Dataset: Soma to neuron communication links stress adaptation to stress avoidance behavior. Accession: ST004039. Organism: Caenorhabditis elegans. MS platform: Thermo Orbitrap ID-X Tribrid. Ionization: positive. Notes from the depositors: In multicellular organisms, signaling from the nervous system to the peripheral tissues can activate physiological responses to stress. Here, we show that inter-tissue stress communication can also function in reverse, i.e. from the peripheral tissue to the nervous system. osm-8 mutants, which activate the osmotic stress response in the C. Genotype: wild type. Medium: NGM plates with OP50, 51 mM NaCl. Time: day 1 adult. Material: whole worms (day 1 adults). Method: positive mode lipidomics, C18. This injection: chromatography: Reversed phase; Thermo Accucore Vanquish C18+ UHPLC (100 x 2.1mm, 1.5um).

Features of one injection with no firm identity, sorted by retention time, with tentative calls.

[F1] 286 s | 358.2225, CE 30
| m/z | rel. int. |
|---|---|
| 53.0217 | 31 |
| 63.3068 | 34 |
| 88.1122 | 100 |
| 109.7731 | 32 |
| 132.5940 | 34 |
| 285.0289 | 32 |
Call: Best ion formula, uncertain: C18H32NO6+. This scan alone may not settle the call. Much of the strong signal is not assigned to this ion. The spectrum may be mixed.

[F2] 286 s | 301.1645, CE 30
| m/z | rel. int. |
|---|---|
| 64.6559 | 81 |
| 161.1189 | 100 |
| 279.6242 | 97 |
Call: Best ion formula, uncertain: C15H25O6+. This ion alone may not settle the call. Much of the strong signal is not assigned to this ion.

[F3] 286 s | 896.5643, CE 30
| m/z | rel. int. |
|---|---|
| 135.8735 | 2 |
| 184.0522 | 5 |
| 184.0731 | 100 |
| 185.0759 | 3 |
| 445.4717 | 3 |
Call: Best ion formula, uncertain: C48H83NO12P+.
Peak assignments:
  184.0731 C5H15NO4P+

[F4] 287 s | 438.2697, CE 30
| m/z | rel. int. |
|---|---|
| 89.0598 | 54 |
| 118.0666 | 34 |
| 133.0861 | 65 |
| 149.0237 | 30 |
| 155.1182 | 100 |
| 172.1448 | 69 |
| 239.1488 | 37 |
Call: Best ion formula, uncertain: C20H40NO9+. This ion alone may not settle the call. The spectrum may be mixed.
Peak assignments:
  89.0598 C4H9O2+
  133.0861 C6H13O3+
  149.0237 C8H5O3+
  239.1488 C10H23O6+

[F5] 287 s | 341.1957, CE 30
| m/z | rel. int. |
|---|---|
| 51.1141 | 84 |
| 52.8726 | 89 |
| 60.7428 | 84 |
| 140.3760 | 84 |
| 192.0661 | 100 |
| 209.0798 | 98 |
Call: Best ion formula, uncertain: C18H29O6+. This ion alone may not settle the call. Much of the strong signal is not assigned to this ion. The spectrum may be mixed.

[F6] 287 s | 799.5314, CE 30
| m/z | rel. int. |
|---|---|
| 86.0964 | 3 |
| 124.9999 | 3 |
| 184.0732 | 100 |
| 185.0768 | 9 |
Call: Best ion formula, uncertain: C43H77NO10P+. Likely class: Glycerophospholipids. What was isolated is the M+1 isotope of that ion.

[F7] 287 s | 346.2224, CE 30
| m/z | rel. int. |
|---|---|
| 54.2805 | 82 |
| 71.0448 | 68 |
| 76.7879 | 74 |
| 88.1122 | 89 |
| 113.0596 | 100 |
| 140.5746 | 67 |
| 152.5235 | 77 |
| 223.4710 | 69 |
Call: The ion is C17H32NO6+. Much of the strong signal is not assigned to this ion.

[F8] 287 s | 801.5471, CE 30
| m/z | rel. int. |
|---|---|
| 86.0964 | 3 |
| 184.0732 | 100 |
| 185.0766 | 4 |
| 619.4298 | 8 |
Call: Best ion formula, uncertain: C43H79NO10P+.
